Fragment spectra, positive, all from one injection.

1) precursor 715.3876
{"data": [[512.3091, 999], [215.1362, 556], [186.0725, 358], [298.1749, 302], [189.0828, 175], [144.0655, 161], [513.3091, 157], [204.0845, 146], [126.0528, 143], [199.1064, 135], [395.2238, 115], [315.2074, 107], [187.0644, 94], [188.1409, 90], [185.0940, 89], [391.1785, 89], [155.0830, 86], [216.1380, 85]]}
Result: Neutral losses: C8H13NO5 to 512.3091. By mass alone: 144.0655 C6H10NO3+. tR 196 s.

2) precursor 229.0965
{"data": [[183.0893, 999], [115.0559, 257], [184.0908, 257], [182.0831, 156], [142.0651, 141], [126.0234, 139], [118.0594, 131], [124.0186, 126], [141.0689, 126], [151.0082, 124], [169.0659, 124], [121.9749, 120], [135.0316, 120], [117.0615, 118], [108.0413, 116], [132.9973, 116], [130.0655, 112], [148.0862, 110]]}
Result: Tentative composition C13H13N2O2+. tR 197 s.

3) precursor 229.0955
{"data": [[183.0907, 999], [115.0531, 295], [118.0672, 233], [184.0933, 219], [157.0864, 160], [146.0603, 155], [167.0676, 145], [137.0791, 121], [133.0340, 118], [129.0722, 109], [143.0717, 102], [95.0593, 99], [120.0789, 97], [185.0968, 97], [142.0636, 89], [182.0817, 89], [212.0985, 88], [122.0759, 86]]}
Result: C13H13N2O2+; most likely C13H12N2O2 as [M+H]+. No structure assigned. tR 198 s.
Peak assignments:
- m/z 183.0907 C12H11N2+ (CH2O2 lost)
- m/z 146.0603 C9H8NO+ (C4H5NO lost)
- m/z 143.0717 C10H9N+•
- m/z 142.0636 C10H8N+ (C3H5NO2 lost)
- m/z 115.0531 C9H7+ (C4H6N2O2 lost)
- m/z 95.0593 C5H7N2+ (C8H6O2 lost)

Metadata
Organism: Homo sapiens
MS platform: maXis
Run details: dose: pH 7; material: cystic fibrosis sputum; clinical group: cystic fibrosis; treatment: culture in medium at set pH
Dataset: WinCF pH Experiment Dec 2015
MassIVE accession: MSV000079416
